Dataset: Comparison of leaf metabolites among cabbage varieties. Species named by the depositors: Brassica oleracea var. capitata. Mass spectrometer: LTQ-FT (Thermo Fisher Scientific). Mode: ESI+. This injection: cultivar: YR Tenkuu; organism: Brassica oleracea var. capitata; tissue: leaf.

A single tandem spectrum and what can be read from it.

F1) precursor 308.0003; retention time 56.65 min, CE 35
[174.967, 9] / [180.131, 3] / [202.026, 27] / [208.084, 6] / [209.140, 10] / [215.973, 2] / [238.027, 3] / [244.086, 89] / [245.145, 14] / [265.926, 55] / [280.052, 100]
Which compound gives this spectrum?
Reads as inorganic or metal-containing ion. A better scan would help confirm this. Estimated probability 0.78.
